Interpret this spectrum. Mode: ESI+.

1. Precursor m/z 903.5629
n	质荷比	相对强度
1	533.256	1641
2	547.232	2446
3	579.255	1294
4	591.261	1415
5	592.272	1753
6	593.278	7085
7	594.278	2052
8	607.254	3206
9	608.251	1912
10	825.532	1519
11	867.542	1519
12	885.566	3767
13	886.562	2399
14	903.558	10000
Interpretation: Best ion formula, uncertain: C55H75N4O7+. Elutes at 575 s.
Chance of each structure for C55H74N4O7 [M+H]+: C=Cc1c(C)c2cc3nc(c4c5nc(cc6[nH]c(cc1[nH]2)c(C)c6CC)C(C)=C5C(=O)OC4(O)C(=O)OC)C(CCC(=O)OCC=C(C)CCCC(C)CCCC(C)CCCC(C)C)C3C: 5%; C=CC1=C(C)C2=NC1=CC1=NC(=CC3=C(C)C4=C(O)C(O)(C(=O)OC)C(=C5NC(=C2)C(C)C5CCC(=O)OCC=C(C)CCCC(C)CCCC(C)CC(O)CC(C)C)C4=N3)C(CC)=C1C: 5%; C=Cc1c(C)c2cc3nc(c4c5[nH]c(cc6nc(cc1[nH]2)C(C)=C6CC)c(C)c5C(=O)C4C(=O)OC)C(CCC(=O)OCC=C(C)CCCC(C)CCC(O)C(C)C(O)CCC(C)C)C3C (in silico): 4%; none of these: 86%
Annotated peaks: 533.256 = C33H33N4O3+; 547.232 = C33H31N4O4+; 591.261 = C35H35N4O5+; 593.278 = C35H37N4O5+; 607.254 = C35H35N4O6+; 608.251 = C36H36N2O7+•; 825.532 = C53H69N4O4+ (C2H6O3 lost); 867.542 = C55H71N4O5+ (2 H2O lost); 886.562 = C55H74N4O6+•; 903.558 = C55H75N4O7+ precursor

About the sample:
Sample origin: Atta texana
Instrument: maXis
This injection: extract: dichloromethane-methanol (2:1); method: C18 reversed phase LC, maXis Q-TOF, ESI positive; setting: fungus garden layer A; material: fungus garden
Project: 3D Atta texana fungus garden deconstruction - raw data
